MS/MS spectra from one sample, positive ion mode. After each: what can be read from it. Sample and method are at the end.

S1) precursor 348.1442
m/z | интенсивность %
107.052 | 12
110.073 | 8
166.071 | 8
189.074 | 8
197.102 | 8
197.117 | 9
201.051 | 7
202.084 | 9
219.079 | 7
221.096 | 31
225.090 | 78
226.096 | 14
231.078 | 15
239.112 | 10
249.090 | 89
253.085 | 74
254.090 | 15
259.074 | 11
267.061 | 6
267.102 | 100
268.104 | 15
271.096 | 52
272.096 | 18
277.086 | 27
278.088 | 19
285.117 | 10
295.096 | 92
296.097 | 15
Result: The ion is C18H22NO6+. A better scan would help confirm this. Elutes at 221 s.

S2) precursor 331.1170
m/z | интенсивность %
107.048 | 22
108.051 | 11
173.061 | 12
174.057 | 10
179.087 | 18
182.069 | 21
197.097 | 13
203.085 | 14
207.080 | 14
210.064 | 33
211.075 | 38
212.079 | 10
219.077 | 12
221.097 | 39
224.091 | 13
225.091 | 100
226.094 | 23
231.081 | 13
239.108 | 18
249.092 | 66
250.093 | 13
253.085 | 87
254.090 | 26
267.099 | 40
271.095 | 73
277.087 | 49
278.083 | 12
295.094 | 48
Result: Mass differences fit C2H4O2 to 271.095. The ion is C18H19O6+. This ion alone may not settle the call. Elutes at 221 s.

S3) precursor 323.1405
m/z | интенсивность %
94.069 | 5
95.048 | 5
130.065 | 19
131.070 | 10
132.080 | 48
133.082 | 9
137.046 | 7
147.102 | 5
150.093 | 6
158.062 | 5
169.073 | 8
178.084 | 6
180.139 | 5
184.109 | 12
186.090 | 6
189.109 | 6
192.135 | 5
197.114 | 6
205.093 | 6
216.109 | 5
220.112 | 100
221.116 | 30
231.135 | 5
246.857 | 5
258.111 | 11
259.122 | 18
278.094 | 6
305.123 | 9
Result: Ion formula probably C19H19N2O3+. A better scan would help confirm this. Elutes at 219 s.

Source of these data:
Sample origin: Mus musculus
Acquired on: impact
Run details: health: healthy; material: caecum tissue; extract: methanol-water (1:1); method: C18 RP-UHPLC, Bruker Maxis Impact, positive ESI
Study: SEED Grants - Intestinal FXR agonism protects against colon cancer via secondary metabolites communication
